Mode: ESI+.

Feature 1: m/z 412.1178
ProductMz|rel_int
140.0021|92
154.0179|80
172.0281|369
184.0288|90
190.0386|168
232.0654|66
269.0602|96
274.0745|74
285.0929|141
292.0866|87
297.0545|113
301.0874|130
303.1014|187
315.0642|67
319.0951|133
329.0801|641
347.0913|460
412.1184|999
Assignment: Likely metal adduct ion. Confidence 0.52. It comes off at 8.3 min. Collision energy 32.

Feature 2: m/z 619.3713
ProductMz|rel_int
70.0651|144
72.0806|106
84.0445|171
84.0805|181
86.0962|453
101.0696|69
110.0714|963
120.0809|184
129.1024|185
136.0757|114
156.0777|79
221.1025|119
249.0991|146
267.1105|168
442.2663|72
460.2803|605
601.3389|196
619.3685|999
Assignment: By mass alone: 136.0757 C8H10NO+, 129.1024 C6H13N2O+, 120.0809 C8H10N+, 110.0714 C5H8N3+, 86.0962 C5H12N+, 84.0805 C5H10N+, 84.0445 C4H6NO+, 72.0806 C4H10N+, 70.0651 C4H8N+. Often a marker: 120.0809 (phenylalanine immonium), 110.0714 (histidine immonium), 86.0962 (leucine or isoleucine immonium); isomers are possible. The spectrum may be mixed. It comes off at 8.3 min. Collision energy 32.

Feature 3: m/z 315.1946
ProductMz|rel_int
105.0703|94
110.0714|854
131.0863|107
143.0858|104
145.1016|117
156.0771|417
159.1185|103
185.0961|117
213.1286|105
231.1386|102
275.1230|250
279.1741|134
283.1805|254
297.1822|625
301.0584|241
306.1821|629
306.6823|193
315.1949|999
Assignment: The ion is C20H27O3+. This scan alone may not settle the call. The spectrum may be mixed. It comes off at 8.3 min. Collision energy 32.

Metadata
Organism: Homo sapiens
Acquired on: Thermo Q Exactive HF-X Orbitrap
Birth outcome: Live birth
Material: seminal plasma
Clinical group: normal semen quality
Sample: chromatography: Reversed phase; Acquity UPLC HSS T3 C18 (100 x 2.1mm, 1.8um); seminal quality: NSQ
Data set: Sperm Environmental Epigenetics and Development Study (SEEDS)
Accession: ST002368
